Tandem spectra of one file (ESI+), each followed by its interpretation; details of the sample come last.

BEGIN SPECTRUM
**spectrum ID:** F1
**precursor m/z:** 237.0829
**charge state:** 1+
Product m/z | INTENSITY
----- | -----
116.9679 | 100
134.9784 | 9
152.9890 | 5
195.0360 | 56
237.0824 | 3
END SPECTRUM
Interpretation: Likely calcium adduct ion: CaC8H21O3S+. (p = 0.93). It comes off at 1390 s.

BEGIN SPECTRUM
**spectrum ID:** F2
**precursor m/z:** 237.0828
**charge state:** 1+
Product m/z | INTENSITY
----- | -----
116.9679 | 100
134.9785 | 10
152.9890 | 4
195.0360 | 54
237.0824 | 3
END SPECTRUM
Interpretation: Likely calcium adduct ion: CaC8H21O3S+. (p = 0.93). It comes off at 1383 s.

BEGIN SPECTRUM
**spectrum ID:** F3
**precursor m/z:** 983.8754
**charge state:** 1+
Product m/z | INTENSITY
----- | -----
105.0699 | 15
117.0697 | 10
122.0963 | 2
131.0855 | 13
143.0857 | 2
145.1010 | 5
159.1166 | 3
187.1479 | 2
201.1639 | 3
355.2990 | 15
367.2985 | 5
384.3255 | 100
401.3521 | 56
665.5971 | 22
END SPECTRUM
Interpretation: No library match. Formula: undetermined. Low-mass fragments fit 145.1010 C11H13+, 131.0855 C10H11+, 117.0697 C9H9+, 105.0699 C8H9+. It comes off at 1389 s.

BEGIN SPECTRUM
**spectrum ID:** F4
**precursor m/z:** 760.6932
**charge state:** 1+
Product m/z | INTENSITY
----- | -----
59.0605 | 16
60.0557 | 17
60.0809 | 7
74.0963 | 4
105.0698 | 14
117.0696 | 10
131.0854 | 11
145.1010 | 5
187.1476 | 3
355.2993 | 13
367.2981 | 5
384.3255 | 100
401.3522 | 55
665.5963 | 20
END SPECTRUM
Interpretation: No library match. Formula: undetermined. Low-mass fragments fit 145.1010 C11H13+, 131.0854 C10H11+, 117.0696 C9H9+, 105.0698 C8H9+, 60.0809 C3H10N+, 59.0605 C2H7N2+. It comes off at 1384 s.

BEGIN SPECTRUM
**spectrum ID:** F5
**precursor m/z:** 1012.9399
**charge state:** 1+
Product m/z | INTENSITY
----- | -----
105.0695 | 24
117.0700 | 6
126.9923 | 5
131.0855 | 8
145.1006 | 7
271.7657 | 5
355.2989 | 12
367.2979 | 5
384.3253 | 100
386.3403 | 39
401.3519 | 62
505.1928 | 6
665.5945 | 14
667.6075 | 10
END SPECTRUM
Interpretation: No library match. Formula: undetermined. Low-mass fragments fit 145.1006 C11H13+, 131.0855 C10H11+, 117.0700 C9H9+, 105.0695 C8H9+. It comes off at 1389 s.

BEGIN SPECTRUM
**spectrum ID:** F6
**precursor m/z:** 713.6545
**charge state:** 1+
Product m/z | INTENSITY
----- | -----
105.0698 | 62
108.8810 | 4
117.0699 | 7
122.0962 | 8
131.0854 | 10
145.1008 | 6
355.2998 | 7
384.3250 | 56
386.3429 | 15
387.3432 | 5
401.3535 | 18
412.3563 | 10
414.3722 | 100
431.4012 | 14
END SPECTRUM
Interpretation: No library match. Candidate ion formulas, none certain: C46H85N2O3+ 0.80. If right, neutral C46H84N2O3, [M+H]+. Assuming C46H85N2O3+: fragment formulas: 414.3722 C28H48NO+, 412.3563 C28H46NO+, 401.3535 C26H45N2O+, 386.3429 C26H44NO+, 384.3250 C26H42NO+, 355.2998 C25H39O+, 145.1008 C11H13+, 131.0854 C10H11+, 122.0962 C8H12N+, 117.0699 C9H9+, 105.0698 C8H9+. It comes off at 1379 s.

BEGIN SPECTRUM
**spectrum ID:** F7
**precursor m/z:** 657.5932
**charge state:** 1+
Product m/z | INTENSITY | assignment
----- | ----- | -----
95.0854 | 2 | 
105.0698 | 59 | C8H9+
117.0698 | 9 | C9H9+
122.0965 | 9 | C8H12N+
131.0855 | 12 | C10H11+
145.1011 | 6 | C11H13+
187.1476 | 3 | 
201.1631 | 2 | 
355.2990 | 8 | C25H39O+
358.3099 | 100 | C24H40NO+
367.3004 | 3 | 
375.3367 | 16 | C24H43N2O+
384.3253 | 53 | C26H42NO+
401.3527 | 18 | C26H45N2O+
END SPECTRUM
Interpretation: Tentative composition C42H77N2O3+. (p = 0.65). It comes off at 1385 s.

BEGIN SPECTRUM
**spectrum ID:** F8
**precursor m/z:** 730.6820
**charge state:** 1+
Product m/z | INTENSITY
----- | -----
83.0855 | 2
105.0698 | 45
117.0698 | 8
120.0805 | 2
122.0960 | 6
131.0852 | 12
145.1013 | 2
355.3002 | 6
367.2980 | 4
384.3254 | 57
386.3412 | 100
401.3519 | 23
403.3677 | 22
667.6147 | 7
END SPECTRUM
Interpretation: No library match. Candidate ion formulas, none certain: C46H88N3O3+ 0.37. Low-mass fragments fit 131.0852 C10H11+, 122.0960 C8H12N+, 117.0698 C9H9+, 105.0698 C8H9+. It comes off at 1381 s.

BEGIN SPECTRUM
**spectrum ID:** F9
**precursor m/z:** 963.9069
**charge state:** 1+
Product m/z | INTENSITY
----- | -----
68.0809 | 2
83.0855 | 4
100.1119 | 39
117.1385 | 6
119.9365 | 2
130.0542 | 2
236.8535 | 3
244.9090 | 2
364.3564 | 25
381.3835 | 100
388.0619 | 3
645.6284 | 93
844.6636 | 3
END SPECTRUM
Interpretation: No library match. Formula: undetermined. Low-mass fragments fit 117.1385 C6H17N2+, 100.1119 C6H14N+. It comes off at 1386 s.

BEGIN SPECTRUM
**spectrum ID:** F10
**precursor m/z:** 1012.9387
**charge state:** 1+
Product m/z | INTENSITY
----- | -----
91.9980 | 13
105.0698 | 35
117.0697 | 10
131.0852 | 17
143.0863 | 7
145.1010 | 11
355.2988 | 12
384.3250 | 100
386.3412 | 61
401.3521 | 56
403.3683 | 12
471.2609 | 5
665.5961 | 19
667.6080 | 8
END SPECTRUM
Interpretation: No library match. Formula: undetermined. Low-mass fragments fit 145.1010 C11H13+, 131.0852 C10H11+, 117.0697 C9H9+, 105.0698 C8H9+. It comes off at 1381 s.

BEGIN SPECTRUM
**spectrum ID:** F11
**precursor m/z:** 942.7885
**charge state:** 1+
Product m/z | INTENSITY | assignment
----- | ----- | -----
67.0541 | 21 | C5H7+
71.0854 | 26 | C5H11+
81.0697 | 34 | C6H9+
95.0852 | 34 | C7H11+
97.1012 | 17 | C7H13+
109.1012 | 25 | C8H13+
135.1165 | 18 | C10H15+
263.2367 | 16 | C18H31O+
285.2424 | 16 | C17H33O3+
547.4703 | 16 | C35H63O4+
549.4882 | 100 | C35H65O4+
601.4564 | 18 | C34H66O6P+
629.4865 | 17 | 
655.5013 | 23 | 
END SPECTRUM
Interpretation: Tentatively the lipid PA 52:2 (C55H105O8P, [M+NH4]+). (p = 0.56). It comes off at 1381 s.

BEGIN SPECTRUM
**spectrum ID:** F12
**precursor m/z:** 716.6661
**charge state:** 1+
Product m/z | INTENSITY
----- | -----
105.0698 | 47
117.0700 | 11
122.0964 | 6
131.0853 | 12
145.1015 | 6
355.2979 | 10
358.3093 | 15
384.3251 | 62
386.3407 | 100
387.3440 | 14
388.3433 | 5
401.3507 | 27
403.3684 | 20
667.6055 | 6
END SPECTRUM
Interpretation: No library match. Candidate ion formulas, none certain: C43H91NO4P+ 0.10. Low-mass fragments fit 145.1015 C11H13+, 131.0853 C10H11+, 122.0964 C8H12N+, 117.0700 C9H9+, 105.0698 C8H9+. It comes off at 1381 s.

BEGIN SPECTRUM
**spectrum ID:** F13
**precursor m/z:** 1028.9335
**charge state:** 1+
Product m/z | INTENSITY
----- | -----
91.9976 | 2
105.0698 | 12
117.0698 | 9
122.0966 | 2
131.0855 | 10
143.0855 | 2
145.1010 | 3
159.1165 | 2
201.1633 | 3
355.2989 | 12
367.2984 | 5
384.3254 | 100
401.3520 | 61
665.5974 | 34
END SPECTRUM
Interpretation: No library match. Formula: undetermined. Low-mass fragments fit 131.0855 C10H11+, 117.0698 C9H9+, 105.0698 C8H9+. It comes off at 1385 s.

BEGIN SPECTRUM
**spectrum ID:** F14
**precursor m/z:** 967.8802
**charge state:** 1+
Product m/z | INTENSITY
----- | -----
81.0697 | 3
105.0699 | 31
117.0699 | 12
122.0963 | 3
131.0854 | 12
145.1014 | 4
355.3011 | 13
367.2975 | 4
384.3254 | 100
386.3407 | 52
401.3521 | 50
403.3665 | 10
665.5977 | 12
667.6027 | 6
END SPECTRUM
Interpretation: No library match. Formula: undetermined. Low-mass fragments fit 131.0854 C10H11+, 117.0699 C9H9+, 105.0699 C8H9+. It comes off at 1387 s.

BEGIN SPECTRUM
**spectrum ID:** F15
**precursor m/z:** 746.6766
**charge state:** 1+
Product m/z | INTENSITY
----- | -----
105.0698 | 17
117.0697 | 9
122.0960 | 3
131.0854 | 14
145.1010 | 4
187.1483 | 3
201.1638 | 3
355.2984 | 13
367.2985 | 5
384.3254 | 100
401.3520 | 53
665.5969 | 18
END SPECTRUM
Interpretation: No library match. Candidate ion formulas, none certain: C46H88N3O4+ 0.43. Low-mass fragments fit 131.0854 C10H11+, 117.0697 C9H9+, 105.0698 C8H9+. It comes off at 1382 s.

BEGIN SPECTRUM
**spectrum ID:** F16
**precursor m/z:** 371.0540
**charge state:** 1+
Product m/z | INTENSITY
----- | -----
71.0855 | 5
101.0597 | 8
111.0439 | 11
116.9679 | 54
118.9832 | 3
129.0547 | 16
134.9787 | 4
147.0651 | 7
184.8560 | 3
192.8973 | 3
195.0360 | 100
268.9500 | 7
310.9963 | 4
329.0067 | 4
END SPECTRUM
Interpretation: Reads as metal adduct ion. (p = 0.78). It comes off at 1387 s.

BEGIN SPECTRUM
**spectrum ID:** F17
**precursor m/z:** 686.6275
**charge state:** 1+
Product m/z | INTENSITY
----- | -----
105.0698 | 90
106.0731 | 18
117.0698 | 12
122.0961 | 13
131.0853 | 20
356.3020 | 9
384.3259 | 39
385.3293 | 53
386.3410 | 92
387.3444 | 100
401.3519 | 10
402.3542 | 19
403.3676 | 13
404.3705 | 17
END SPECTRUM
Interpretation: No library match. Formula: undetermined. Low-mass fragments fit 131.0853 C10H11+, 122.0961 C8H12N+, 117.0698 C9H9+, 105.0698 C8H9+. It comes off at 1391 s.

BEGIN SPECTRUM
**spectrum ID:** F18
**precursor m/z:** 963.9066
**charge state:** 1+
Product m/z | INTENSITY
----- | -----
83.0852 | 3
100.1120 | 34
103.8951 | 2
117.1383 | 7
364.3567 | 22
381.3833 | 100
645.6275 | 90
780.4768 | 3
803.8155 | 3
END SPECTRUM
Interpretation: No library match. Formula: undetermined. Low-mass fragments fit 117.1383 C6H17N2+, 100.1120 C6H14N+. It comes off at 1379 s.

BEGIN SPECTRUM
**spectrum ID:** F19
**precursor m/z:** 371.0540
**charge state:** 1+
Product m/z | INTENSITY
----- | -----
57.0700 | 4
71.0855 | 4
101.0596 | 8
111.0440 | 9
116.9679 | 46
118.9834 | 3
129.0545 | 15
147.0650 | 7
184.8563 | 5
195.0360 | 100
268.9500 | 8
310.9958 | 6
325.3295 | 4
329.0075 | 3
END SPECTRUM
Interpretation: Reads as metal adduct ion. (p = 0.78). It comes off at 1380 s.

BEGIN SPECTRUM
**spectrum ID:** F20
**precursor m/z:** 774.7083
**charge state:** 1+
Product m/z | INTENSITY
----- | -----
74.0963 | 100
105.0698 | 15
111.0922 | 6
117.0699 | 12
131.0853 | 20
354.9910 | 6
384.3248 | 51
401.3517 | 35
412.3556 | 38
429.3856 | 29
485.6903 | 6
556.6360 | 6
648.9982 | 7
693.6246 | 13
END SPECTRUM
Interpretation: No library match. Formula: undetermined. Low-mass fragments fit 131.0853 C10H11+, 117.0699 C9H9+, 111.0922 C6H11N2+, 105.0698 C8H9+, 74.0963 C4H12N+. It comes off at 1383 s.

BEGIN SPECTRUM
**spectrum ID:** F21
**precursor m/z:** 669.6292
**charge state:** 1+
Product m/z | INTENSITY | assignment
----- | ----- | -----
97.1011 | 2 | 
105.0699 | 77 | C8H9+
106.0732 | 2 | 
122.0963 | 7 | C8H12N+
385.3281 | 2 | 
386.3413 | 100 | C26H44NO+
387.3428 | 3 | 
403.3679 | 6 | C26H47N2O+
END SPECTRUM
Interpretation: Tentatively CCCCCCCCCCCCCCCCCC(=O)NCc1cccc(CNC(=O)CCCCCCCCCCCCCCCCC)c1 or a related isomer (C44H80N2O2, [M+H]+). (p = 0.62). It comes off at 1383 s.
Chance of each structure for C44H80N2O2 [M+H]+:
- 62% CCCCCCCCCCCCCCCCCC(=O)NCc1cccc(CNC(=O)CCCCCCCCCCCCCCCCC)c1
- 38% not listed

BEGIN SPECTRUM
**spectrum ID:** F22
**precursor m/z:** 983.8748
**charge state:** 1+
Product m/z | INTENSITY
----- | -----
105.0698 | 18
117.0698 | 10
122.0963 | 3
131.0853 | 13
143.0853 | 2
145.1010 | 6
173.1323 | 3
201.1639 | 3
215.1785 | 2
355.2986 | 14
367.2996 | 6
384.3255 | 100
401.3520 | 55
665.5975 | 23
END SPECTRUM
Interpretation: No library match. Formula: undetermined. Low-mass fragments fit 145.1010 C11H13+, 131.0853 C10H11+, 117.0698 C9H9+, 105.0698 C8H9+. It comes off at 1382 s.

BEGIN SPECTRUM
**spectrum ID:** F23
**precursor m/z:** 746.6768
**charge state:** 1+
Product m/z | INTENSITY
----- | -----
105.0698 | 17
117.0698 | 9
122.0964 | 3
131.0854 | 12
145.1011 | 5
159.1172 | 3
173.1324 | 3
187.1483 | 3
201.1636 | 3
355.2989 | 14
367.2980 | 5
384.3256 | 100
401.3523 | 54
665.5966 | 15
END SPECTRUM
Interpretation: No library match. Candidate ion formulas, none certain: C46H88N3O4+ 0.34. Low-mass fragments fit 145.1011 C11H13+, 131.0854 C10H11+, 117.0698 C9H9+, 105.0698 C8H9+. It comes off at 1389 s.

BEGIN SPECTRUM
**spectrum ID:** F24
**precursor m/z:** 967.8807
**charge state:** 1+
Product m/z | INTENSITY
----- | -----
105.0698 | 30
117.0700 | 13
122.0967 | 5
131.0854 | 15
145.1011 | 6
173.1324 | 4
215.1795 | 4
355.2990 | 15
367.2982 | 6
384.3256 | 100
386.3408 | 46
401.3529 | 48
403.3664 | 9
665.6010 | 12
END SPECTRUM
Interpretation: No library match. Formula: undetermined. Low-mass fragments fit 145.1011 C11H13+, 131.0854 C10H11+, 122.0967 C8H12N+, 117.0700 C9H9+, 105.0698 C8H9+. It comes off at 1380 s.

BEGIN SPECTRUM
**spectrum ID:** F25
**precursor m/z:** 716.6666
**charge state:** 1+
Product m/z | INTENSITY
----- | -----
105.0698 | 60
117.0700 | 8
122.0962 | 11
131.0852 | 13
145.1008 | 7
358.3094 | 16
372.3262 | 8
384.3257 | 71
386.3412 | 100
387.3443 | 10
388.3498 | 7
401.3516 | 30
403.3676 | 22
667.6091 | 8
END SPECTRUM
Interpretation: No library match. Candidate ion formulas, none certain: C45H86N3O3+ 0.46. Low-mass fragments fit 145.1008 C11H13+, 131.0852 C10H11+, 122.0962 C8H12N+, 117.0700 C9H9+, 105.0698 C8H9+. It comes off at 1388 s.

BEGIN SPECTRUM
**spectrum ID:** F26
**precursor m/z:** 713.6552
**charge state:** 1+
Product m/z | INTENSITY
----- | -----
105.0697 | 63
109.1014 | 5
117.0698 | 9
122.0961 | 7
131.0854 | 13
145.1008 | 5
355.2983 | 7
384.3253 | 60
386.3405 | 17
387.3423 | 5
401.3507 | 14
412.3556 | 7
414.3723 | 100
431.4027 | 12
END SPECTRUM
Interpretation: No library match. Candidate ion formulas, none certain: C46H85N2O3+ 0.81. If right, neutral C46H84N2O3, [M+H]+. Assuming C46H85N2O3+: peaks explained: 414.3723 C28H48NO+, 412.3556 C28H46NO+, 401.3507 C26H45N2O+, 386.3405 C26H44NO+, 384.3253 C26H42NO+, 355.2983 C25H39O+, 145.1008 C11H13+, 131.0854 C10H11+, 122.0961 C8H12N+, 117.0698 C9H9+, 109.1014 C8H13+, 105.0697 C8H9+. It comes off at 1386 s.

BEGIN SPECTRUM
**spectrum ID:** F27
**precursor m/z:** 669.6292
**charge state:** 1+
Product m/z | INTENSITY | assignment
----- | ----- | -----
91.9913 | 3 | 
105.0697 | 67 | C8H9+
122.0961 | 7 | C8H12N+
386.3410 | 100 | C26H44NO+
387.3441 | 3 | 
388.3476 | 4 | 
403.3661 | 4 | 
END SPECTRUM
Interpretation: Tentatively CCCCCCCCCCCCCCCCCC(=O)NCc1cccc(CNC(=O)CCCCCCCCCCCCCCCCC)c1 or a related isomer (C44H80N2O2, [M+H]+). (p = 0.62). It comes off at 1390 s.
Chance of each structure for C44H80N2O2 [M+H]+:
- 62% CCCCCCCCCCCCCCCCCC(=O)NCc1cccc(CNC(=O)CCCCCCCCCCCCCCCCC)c1
- 38% not listed

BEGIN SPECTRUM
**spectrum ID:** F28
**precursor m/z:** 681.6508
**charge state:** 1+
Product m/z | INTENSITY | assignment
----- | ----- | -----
100.1120 | 43 | C6H14N+
117.1385 | 8 | C6H17N2+
364.3568 | 23 | C24H46NO+
381.3833 | 100 | C24H49N2O+
645.6281 | 49 | C42H81N2O2+ (loss of 2 H2O)
END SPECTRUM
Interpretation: Tentatively CCCCCCC(O)CCCCCCCCCCC(=O)NCCCCCCNC(=O)CCCCCCCCCCC(O)CCCCCC or a related isomer (C42H84N2O4, [M+H]+). Class: Fatty Acyls. (p = 0.51). It comes off at 1391 s.
Chance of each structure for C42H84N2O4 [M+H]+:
- 51% CCCCCCC(O)CCCCCCCCCCC(=O)NCCCCCCNC(=O)CCCCCCCCCCC(O)CCCCCC
- 49% not listed

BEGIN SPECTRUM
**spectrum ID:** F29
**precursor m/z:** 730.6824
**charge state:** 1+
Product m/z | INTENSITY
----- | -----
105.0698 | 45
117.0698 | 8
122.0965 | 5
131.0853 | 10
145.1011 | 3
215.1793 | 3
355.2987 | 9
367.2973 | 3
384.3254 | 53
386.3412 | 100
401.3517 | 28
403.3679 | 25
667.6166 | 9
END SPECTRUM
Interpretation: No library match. Candidate ion formulas, none certain: C44H93NO4P+ 0.17; C46H88N3O3+ 0.09. Low-mass fragments fit 131.0853 C10H11+, 122.0965 C8H12N+, 117.0698 C9H9+, 105.0698 C8H9+. It comes off at 1388 s.

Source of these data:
Organism: Homo sapiens
MS platform: Thermo Q Exactive Orbitrap
Sample metadata: method: reversed phase C30, positive mode; treatment: 13C3 serine tracer; material: lung cancer cells; strain: A549; genotype: wild type; time: 24 hours
Dataset: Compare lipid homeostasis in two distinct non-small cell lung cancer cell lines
